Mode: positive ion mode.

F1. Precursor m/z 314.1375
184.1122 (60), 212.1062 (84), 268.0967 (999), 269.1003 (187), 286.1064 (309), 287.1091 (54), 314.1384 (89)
Likely Coumarin 314, CCOC(=O)c1cc2cc3c4c(c2oc1=O)CCCN4CCC3 (C18H19NO4, [M+H]+). It comes off at 298 s.
Peak assignments: 314.1384: C18H20NO4+ (precursor); 286.1064: C16H16NO4+ (loss of C2H4); 268.0967: C16H14NO3+ (loss of C2H6O); 212.1062: C14H14NO+; 184.1122: C13H14N+
Possible structures for C18H19NO4 [M+H]+ (probability): Coumarin 314, CCOC(=O)c1cc2cc3c4c(c2oc1=O)CCCN4CCC3 (73%); not listed (27%)

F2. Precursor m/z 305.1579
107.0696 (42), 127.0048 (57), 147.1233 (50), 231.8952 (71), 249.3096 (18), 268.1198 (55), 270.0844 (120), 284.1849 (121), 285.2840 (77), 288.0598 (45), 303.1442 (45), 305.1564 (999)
Small ions: 147.1233 C5H15N4O+, 107.0696 C4H11O3+. It comes off at 421 s.

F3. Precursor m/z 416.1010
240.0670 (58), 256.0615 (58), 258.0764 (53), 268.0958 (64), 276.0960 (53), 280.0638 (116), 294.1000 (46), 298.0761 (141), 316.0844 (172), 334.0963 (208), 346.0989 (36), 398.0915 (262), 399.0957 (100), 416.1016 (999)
Mass differences fit H2O to 398.0915. Tentative formulas, best first: C24H13F3N3O+, score 0.70; C17H22NO9S+, score 0.23. The first would be C24H12F3N3O as [M+H]+. Assuming C24H13F3N3O+: fragment formulas: 398.0915 C24H11F3N3+, 346.0989 C23H12N3O+, 334.0963 C22H12N3O+, 294.1000 C20H12N3+. It comes off at 298 s.

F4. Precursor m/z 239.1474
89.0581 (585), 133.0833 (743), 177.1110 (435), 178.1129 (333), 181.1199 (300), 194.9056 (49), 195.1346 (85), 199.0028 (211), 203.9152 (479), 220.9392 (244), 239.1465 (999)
Best ion formula, uncertain: C10H23O6+. It comes off at 267 s.

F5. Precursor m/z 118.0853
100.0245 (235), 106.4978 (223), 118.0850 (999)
Best ion formula, uncertain: C5H12NO2+. A better scan would help confirm this. It comes off at 299 s.

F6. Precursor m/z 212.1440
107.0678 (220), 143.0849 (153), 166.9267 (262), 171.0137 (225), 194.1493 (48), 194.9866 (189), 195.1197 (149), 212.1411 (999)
Best ion formula, uncertain: C15H18N+. A better scan would help confirm this. It comes off at 380 s.

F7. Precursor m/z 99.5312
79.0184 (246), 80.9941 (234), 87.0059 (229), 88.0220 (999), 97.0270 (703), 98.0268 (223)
Unknown. It comes off at 319 s.

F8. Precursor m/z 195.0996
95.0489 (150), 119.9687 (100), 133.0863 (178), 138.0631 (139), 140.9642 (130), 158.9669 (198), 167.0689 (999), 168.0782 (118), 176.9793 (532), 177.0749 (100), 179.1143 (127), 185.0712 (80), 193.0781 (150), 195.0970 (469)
Composition C11H15O3+; not identified further. A better scan would help confirm this. It comes off at 311 s.

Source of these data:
MS platform: maXis
Sample metadata: run type: pooled QC; method: C18 reverse phase, ESI positive, maXis
Dataset: Shiseido skin samples
